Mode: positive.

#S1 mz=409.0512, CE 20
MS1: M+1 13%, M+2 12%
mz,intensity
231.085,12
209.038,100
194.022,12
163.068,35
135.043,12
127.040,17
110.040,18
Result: Tentative formulas, best first: C8H19N4O11P2+ (score 0.12, explains 100%); C11H20N2NaO9P2+ (score 0.09, explains 100%). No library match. Retention time: 0.3 min.

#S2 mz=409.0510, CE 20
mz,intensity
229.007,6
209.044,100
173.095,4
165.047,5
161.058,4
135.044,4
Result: Tentative formulas, best first: C14H18O12P+ (score 0.16, explains 100%); C17H17N2O6S2+ (score 0.10, explains 100%). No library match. Retention time: 0.3 min.

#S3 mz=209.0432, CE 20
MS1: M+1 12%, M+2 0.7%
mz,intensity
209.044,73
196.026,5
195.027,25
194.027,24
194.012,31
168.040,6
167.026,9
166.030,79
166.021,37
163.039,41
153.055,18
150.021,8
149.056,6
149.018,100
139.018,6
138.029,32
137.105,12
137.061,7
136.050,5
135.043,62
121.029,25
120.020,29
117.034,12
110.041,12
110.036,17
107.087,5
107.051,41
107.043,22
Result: The ion is C10H9O5+. Retention time: 0.3 min.

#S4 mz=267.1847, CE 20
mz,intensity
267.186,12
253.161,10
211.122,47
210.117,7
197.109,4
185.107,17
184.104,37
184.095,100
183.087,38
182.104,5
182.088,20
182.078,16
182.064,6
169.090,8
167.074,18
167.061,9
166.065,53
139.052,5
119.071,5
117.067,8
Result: Likely formula C18H22N2 ([M+H]+, ion C18H23N2+). Some main peaks are unassigned, so the spectrum may be mixed. Retention time: 0.8 min.

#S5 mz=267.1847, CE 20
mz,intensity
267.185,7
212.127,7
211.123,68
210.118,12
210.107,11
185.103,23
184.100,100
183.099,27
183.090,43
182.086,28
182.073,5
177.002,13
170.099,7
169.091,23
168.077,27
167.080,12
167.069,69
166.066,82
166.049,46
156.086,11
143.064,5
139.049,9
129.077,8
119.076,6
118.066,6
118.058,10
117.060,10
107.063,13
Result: The ion is C18H23N2+. This scan alone may not settle the call. Some main peaks are unassigned, so the spectrum may be mixed. Retention time: 0.8 min.

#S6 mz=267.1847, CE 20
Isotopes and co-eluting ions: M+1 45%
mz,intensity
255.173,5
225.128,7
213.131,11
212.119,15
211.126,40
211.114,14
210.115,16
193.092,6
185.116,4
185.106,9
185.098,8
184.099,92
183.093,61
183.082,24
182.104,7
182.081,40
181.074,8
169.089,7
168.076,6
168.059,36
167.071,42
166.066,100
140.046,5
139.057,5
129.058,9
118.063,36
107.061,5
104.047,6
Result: Likely formula C18H22N2 ([M+H]+, ion C18H23N2+). This scan alone may not settle the call. Retention time: 0.8 min.
Peaks:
  107.061 = C6H7N2+
  166.066 = C12H8N+
  183.093 = C12H11N2+ (loss of C6H12)
  185.106 = C12H13N2+ (loss of C6H10)

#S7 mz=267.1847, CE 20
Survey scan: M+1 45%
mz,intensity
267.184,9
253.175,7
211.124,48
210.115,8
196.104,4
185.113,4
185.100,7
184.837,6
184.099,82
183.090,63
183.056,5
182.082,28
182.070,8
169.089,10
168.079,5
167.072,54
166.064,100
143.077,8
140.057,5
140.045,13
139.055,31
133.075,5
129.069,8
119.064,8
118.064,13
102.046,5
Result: Likely formula C18H22N2 ([M+H]+, ion C18H23N2+). Retention time: 0.8 min.
Peaks:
  118.064 = C8H8N+
  129.069 = C10H9+
  133.075 = C8H9N2+
  139.055 = C11H7+
  166.064 = C12H8N+
  183.090 = C12H11N2+ (loss of C6H12)
  211.124 = C14H15N2+ (loss of C4H8)
  267.184 = C18H23N2+ precursor

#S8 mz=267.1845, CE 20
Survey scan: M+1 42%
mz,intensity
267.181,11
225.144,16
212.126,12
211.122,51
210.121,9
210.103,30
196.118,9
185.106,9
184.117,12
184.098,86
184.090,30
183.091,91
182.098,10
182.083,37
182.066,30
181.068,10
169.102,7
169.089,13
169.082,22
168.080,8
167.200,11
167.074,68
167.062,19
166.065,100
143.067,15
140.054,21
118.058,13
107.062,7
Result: Likely formula C18H22N2 ([M+H]+, ion C18H23N2+). This scan alone may not settle the call. Retention time: 0.8 min.
Peaks:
  107.062 = C6H7N2+
  166.065 = C12H8N+
  167.062 = C11H7N2+
  169.102 = C13H13+ (loss of C5H10N2)
  182.098 = C13H12N+ (loss of C5H11N)
  183.091 = C12H11N2+ (loss of C6H12)
  185.106 = C12H13N2+ (loss of C6H10)
  211.122 = C14H15N2+ (loss of C4H8)

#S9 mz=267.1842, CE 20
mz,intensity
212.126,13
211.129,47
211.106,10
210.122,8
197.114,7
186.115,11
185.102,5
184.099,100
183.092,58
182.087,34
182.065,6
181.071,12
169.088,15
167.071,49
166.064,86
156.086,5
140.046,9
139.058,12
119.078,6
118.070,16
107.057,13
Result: Tentative composition C18H23N2+. Retention time: 0.8 min.
Peaks:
  166.064 = C12H8N+
  183.092 = C12H11N2+ (loss of C6H12)

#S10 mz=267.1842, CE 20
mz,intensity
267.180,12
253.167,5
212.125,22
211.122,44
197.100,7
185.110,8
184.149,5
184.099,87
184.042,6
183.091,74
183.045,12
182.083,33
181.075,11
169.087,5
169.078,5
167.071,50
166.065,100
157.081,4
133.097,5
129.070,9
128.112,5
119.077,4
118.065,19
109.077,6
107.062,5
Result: Likely formula C18H22N2 ([M+H]+, ion C18H23N2+). Retention time: 0.8 min.
Peaks:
  109.077 = C6H9N2+
  118.065 = C8H8N+
  129.070 = C10H9+
  166.065 = C12H8N+
  169.078 = C11H9N2+ (loss of C7H14)
  181.075 = C12H9N2+ (loss of C6H14)
  183.091 = C12H11N2+ (loss of C6H12)
  211.122 = C14H15N2+ (loss of C4H8)
  253.167 = C17H21N2+ (loss of CH2)

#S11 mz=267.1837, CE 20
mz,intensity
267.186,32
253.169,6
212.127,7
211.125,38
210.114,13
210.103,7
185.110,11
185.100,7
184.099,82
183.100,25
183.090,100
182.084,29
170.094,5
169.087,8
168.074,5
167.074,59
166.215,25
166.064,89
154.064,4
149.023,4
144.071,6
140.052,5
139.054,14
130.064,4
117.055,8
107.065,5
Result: Likely formula C18H22N2 ([M+H]+, ion C18H23N2+). This scan alone may not settle the call. Retention time: 0.8 min.
Peaks:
  130.064 = C9H8N+
  139.054 = C11H7+
  154.064 = C11H8N+
  166.064 = C12H8N+
  211.125 = C14H15N2+ (loss of C4H8)
  253.169 = C17H21N2+ (loss of CH2)
  267.186 = C18H23N2+ precursor

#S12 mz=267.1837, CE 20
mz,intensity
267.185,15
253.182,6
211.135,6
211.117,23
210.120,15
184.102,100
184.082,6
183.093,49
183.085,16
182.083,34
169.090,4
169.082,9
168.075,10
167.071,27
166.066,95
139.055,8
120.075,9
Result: The ion is C18H23N2+. This scan alone may not settle the call. Retention time: 0.8 min.

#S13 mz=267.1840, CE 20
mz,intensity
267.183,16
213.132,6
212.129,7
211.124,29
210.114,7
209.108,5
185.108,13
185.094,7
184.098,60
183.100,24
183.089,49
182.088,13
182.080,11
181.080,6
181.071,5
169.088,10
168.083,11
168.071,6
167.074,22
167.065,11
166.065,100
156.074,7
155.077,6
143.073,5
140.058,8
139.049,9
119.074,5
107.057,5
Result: Likely formula C18H22N2 ([M+H]+, ion C18H23N2+). Retention time: 0.8 min.
Peaks:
  166.065 = C12H8N+
  168.083 = C12H10N+ (loss of C6H13N)
  185.108 = C12H13N2+ (loss of C6H10)
  209.108 = C14H13N2+ (loss of C4H10)
  211.124 = C14H15N2+ (loss of C4H8)
  267.183 = C18H23N2+ precursor

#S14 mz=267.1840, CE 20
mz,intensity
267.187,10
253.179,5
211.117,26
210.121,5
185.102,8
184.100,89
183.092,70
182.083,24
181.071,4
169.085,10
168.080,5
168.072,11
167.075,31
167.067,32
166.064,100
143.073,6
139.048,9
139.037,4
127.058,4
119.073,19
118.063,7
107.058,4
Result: Likely formula C18H22N2 ([M+H]+, ion C18H23N2+). Retention time: 0.8 min.
Peaks:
  166.064 = C12H8N+
  183.092 = C12H11N2+ (loss of C6H12)
  267.187 = C18H23N2+ precursor

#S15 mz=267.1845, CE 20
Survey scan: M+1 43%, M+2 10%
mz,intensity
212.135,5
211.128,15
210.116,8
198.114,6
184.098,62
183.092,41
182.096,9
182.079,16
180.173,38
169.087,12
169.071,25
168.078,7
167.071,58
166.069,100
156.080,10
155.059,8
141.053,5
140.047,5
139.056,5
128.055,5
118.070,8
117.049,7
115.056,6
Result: Tentative composition C18H23N2+. Some main peaks are unassigned, so the spectrum may be mixed. Retention time: 0.8 min.

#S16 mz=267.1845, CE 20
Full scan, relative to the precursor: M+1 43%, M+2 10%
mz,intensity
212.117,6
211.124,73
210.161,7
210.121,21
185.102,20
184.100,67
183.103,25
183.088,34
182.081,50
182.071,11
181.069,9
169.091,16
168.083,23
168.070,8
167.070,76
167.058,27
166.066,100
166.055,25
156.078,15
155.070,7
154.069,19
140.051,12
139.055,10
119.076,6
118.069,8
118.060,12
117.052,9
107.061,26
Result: The ion is C18H23N2+. This scan alone may not settle the call. Some main peaks are unassigned, so the spectrum may be mixed. Retention time: 0.8 min.

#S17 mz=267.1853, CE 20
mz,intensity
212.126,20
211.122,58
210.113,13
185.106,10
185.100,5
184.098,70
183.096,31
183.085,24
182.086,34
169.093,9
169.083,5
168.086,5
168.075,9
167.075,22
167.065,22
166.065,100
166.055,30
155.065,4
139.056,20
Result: Likely formula C18H22N2 ([M+H]+, ion C18H23N2+). This scan alone may not settle the call. Retention time: 0.8 min.
Peaks:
  139.056 = C11H7+
  166.065 = C12H8N+
  185.106 = C12H13N2+ (loss of C6H10)
  211.122 = C14H15N2+ (loss of C4H8)

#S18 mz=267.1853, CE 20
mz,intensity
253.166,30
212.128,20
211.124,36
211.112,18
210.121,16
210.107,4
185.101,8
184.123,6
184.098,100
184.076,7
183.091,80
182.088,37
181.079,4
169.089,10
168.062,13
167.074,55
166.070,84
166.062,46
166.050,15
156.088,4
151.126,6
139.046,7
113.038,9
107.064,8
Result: Likely formula C18H22N2 ([M+H]+, ion C18H23N2+). This scan alone may not settle the call. Retention time: 0.8 min.
Peaks:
  113.038 = C9H5+
  183.091 = C12H11N2+ (loss of C6H12)
  211.124 = C14H15N2+ (loss of C4H8)

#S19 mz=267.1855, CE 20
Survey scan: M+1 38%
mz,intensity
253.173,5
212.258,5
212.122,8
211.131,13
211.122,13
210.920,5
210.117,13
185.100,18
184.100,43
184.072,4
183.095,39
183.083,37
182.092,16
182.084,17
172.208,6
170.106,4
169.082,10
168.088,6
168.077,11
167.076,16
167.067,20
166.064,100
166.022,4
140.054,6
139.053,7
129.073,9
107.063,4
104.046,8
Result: Likely formula C18H22N2 ([M+H]+, ion C18H23N2+). This scan alone may not settle the call. Retention time: 0.9 min.
Peaks:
  139.053 = C11H7+
  166.064 = C12H8N+
  211.122 = C14H15N2+ (loss of C4H8)

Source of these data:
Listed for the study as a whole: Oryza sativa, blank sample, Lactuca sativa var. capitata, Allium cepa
Acquired on: Waters Xevo G2 Q-Tof
Sample metadata: tissue: pericarp; organism: Actinidia deliciosa
Data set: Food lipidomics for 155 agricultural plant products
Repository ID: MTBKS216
